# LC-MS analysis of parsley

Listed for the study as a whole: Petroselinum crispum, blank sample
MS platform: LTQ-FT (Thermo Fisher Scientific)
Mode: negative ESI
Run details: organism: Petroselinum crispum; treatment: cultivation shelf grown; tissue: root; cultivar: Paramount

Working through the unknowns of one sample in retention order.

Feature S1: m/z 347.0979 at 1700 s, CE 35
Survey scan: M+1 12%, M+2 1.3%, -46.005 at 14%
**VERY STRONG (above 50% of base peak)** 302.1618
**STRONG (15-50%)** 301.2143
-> Ion formula probably C14H19O10-. This scan alone may not settle the call. Much of the strong signal is not assigned to this ion.

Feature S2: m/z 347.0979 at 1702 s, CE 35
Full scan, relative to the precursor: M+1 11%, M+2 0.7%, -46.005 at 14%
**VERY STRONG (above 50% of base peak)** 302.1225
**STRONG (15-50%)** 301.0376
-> Ion formula probably C14H19O10-. This scan alone may not settle the call. Much of the strong signal is not assigned to this ion.

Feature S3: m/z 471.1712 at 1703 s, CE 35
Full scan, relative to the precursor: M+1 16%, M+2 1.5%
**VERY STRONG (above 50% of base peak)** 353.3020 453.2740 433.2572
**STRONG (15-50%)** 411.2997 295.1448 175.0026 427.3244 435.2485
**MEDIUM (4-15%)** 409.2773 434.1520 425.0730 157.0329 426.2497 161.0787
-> Ion formula probably C18H31O14-. This scan alone may not settle the call. Much of the strong signal is not assigned to this ion.

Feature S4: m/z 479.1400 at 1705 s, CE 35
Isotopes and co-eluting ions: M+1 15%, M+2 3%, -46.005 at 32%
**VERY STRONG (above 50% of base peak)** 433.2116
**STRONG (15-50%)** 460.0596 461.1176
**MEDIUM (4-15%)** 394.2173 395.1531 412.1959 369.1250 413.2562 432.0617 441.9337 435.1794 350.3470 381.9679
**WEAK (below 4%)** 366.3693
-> Ion formula probably C24H23N4O5S-. Much of the strong signal is not assigned to this ion.

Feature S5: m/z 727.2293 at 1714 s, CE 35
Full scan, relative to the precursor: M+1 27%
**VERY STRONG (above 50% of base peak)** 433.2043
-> Formula candidates: C23H44N4O20P-, score 0.73. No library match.

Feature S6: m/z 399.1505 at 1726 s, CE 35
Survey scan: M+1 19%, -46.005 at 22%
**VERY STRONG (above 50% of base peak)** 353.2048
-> Ion formula probably C15H27O12-. Another ion of the same compound would help confirm this. Much of the strong signal is not assigned to this ion.

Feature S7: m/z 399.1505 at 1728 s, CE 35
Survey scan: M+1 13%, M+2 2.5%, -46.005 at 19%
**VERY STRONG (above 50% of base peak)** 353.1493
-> Ion formula probably C15H27O12-. Another ion of the same compound would help confirm this.

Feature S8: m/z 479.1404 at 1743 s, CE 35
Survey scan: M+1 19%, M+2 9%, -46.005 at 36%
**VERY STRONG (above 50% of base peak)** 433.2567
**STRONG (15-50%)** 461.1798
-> Ion formula probably C19H27O14-. Another ion of the same compound would help confirm this. Much of the strong signal is not assigned to this ion.

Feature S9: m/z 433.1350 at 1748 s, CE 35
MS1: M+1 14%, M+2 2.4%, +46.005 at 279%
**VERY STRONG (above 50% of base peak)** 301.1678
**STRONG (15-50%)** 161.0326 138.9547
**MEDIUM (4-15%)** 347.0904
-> Ion formula probably C18H25O12-. This scan alone may not settle the call.

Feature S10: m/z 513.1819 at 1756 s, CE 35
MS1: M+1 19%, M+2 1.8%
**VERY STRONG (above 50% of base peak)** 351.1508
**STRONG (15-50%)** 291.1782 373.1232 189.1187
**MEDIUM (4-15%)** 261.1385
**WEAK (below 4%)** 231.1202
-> Ion formula C20H33O15-; adduct and structure open. This scan alone may not settle the call.

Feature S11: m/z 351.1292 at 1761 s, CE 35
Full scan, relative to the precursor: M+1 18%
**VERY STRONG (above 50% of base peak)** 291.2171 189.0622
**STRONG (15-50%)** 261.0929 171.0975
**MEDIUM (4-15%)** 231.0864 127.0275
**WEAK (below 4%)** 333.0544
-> Ion formula probably C14H23O10-. This scan alone may not settle the call. Much of the strong signal is not assigned to this ion.

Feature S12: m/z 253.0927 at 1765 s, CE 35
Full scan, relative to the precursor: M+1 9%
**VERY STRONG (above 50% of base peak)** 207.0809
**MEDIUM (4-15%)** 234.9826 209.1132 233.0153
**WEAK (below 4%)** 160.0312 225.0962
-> Ion formula probably C9H17O8-. Much of the strong signal is not assigned to this ion.

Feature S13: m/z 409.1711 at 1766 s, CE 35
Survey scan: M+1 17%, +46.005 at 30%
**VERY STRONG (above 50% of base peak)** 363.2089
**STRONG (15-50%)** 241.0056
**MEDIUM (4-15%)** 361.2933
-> Ion formula C17H29O11-; adduct and structure open. This scan alone may not settle the call. Much of the strong signal is not assigned to this ion.

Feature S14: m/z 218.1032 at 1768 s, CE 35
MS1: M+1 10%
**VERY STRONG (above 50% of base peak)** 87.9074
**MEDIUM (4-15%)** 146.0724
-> Ion formula probably C9H16NO5-. Much of the strong signal is not assigned to this ion.

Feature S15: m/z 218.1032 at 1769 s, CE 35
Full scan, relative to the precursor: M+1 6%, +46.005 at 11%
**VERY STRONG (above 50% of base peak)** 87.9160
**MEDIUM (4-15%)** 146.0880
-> Ion formula probably C9H16NO5-. Much of the strong signal is not assigned to this ion.

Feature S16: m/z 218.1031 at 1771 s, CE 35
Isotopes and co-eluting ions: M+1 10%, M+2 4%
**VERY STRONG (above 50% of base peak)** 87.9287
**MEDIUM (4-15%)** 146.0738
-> Ion formula probably C9H16NO5-. Much of the strong signal is not assigned to this ion.

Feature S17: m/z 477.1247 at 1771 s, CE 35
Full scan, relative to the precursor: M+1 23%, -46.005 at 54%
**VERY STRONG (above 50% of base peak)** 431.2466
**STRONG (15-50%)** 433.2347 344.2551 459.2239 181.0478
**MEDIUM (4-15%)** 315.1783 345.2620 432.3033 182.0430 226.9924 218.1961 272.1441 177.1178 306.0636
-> Ion formula probably C19H25O14-. This scan alone may not settle the call. Much of the strong signal is not assigned to this ion.

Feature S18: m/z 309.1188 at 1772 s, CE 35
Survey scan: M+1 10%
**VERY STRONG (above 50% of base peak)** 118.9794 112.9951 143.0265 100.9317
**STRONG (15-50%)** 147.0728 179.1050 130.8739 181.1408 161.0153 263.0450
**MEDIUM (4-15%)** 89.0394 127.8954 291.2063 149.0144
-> Ion formula C12H21O9-; adduct and structure open. This scan alone may not settle the call. Much of the strong signal is not assigned to this ion.

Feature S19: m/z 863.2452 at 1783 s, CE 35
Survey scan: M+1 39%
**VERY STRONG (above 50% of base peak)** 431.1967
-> Ion formula probably C36H47O24-. Another ion of the same compound would help confirm this. Much of the strong signal is not assigned to this ion.

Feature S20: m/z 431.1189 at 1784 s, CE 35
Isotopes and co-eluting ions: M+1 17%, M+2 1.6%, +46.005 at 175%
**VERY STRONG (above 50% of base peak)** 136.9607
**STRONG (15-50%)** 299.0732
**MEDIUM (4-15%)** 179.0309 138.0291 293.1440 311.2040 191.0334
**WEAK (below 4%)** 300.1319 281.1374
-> Ion formula C18H23O12-; adduct and structure open. This scan alone may not settle the call. Much of the strong signal is not assigned to this ion.

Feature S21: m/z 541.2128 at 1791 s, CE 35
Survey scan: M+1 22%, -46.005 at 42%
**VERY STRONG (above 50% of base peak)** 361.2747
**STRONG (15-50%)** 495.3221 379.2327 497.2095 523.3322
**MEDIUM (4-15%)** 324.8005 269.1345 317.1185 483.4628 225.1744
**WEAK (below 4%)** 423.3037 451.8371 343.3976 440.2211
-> Ion formula probably C22H37O15-. This scan alone may not settle the call. Much of the strong signal is not assigned to this ion.

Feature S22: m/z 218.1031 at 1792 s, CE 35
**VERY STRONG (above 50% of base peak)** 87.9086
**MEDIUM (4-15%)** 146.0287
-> Ion formula probably C9H16NO5-. Much of the strong signal is not assigned to this ion.

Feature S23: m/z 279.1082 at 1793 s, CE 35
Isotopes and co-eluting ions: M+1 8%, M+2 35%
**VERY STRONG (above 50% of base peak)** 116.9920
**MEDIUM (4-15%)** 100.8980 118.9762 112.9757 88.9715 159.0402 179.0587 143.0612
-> Ion formula C11H19O8-; adduct and structure open. This scan alone may not settle the call. Much of the strong signal is not assigned to this ion.

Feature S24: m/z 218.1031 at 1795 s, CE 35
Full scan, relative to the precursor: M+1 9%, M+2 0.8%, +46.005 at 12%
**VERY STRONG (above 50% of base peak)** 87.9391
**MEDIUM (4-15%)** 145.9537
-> Ion formula probably C9H16NO5-. Much of the strong signal is not assigned to this ion.

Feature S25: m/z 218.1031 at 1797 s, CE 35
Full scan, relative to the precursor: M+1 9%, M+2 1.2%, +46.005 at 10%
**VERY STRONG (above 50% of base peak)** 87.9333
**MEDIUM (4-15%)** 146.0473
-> Ion formula probably C9H16NO5-. Much of the strong signal is not assigned to this ion.

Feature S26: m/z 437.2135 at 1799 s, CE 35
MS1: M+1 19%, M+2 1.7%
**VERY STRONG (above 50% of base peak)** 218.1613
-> Ion formula probably C18H33N2O10-. Another ion of the same compound would help confirm this. Much of the strong signal is not assigned to this ion.

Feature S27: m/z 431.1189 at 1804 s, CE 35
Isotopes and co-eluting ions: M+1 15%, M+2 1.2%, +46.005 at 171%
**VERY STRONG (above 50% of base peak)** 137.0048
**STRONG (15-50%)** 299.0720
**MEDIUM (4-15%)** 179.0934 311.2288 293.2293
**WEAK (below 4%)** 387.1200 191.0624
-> Ion formula C18H23O12-; adduct and structure open. This scan alone may not settle the call. Much of the strong signal is not assigned to this ion.

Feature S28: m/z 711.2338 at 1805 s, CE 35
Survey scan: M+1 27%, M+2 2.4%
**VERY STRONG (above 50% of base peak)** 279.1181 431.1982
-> Formula candidates: C42H35N2O9-, score 0.20. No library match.

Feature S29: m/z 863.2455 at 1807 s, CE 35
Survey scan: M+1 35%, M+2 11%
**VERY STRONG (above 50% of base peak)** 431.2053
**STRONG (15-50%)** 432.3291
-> Ion formula C36H47O24-; adduct and structure open. Another ion of the same compound would help confirm this.
